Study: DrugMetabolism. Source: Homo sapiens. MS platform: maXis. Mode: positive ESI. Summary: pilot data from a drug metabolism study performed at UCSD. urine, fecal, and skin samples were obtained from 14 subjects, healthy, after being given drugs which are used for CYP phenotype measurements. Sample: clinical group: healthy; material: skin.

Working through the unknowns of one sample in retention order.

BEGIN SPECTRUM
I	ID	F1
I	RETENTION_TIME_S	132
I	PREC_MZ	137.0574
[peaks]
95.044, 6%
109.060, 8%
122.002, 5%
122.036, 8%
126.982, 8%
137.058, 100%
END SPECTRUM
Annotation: Ion formula probably C6H10NaO2+.

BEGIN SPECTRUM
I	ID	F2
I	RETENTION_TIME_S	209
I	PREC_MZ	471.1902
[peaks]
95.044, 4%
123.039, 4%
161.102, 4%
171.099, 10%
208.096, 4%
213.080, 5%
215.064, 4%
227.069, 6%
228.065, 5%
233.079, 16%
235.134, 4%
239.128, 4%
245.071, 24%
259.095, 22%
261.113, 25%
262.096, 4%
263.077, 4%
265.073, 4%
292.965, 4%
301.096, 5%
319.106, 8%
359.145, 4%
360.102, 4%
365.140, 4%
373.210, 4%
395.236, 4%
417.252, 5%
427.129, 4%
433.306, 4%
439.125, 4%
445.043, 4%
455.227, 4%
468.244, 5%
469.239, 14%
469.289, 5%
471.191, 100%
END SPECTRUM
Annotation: Losses from the precursor: H3PO4 to 373.210. No formula scored well. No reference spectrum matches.

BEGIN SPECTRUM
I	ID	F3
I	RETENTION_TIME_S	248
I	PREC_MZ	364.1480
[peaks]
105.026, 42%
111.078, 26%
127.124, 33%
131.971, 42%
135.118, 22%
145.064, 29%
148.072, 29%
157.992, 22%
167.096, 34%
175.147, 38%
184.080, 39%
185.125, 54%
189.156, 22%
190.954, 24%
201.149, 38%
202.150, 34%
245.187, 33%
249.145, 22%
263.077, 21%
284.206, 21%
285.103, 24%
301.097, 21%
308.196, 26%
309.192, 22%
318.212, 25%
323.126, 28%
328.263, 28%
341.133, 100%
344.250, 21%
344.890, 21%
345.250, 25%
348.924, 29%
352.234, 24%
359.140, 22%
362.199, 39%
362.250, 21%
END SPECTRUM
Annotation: Fragments with one fitting formula: 135.118 C10H15+, 127.124 C7H15N2+. No formula scored well. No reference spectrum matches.

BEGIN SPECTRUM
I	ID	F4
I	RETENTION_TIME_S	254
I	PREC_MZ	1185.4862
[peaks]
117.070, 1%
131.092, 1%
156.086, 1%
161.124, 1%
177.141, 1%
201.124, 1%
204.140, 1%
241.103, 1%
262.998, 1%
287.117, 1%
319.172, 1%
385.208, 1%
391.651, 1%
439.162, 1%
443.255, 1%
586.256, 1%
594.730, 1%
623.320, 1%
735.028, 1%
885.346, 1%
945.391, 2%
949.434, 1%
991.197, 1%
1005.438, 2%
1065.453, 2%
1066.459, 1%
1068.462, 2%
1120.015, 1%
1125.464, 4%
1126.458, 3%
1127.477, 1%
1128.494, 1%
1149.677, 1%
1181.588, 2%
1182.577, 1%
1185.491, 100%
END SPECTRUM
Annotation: Losses from the precursor: C2H4O2 to 1125.464. Fragments with one fitting formula: 117.070 C9H9+. No formula scored well. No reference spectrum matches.

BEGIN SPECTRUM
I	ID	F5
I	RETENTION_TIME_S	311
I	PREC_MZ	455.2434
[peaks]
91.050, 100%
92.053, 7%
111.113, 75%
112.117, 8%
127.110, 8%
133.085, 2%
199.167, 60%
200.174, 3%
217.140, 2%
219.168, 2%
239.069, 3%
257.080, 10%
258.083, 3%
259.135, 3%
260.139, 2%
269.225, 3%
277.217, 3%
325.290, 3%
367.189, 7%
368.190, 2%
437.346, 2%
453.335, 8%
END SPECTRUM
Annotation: Composition C27H35O6+; not identified further. This ion alone may not settle the call. Some main peaks are unassigned, so the spectrum may be mixed.

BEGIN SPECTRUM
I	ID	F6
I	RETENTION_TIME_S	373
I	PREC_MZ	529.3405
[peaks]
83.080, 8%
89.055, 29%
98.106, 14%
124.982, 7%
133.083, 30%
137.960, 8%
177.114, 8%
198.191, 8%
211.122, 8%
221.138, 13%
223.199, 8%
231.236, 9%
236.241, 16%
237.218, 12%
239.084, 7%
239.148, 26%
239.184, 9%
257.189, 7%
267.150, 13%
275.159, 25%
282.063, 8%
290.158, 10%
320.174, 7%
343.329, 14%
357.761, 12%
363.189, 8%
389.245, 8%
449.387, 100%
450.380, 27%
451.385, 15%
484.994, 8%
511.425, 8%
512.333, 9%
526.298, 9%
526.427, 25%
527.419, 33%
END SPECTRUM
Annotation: Ion formula probably C25H53O9S+. This scan alone may not settle the call. Some main peaks are unassigned, so the spectrum may be mixed.

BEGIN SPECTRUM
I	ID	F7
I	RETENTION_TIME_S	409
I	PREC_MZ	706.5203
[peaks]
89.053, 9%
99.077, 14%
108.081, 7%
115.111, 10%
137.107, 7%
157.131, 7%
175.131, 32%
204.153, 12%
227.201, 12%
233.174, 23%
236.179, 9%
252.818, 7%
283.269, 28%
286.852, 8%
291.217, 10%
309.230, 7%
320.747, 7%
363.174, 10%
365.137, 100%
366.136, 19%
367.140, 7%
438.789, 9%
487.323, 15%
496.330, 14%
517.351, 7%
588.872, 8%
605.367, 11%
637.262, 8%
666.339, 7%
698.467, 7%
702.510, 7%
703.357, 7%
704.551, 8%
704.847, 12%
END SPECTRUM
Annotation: Fragments with one fitting formula: 137.107 C8H13N2+, 108.081 C7H10N+. No formula scored well. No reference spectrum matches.
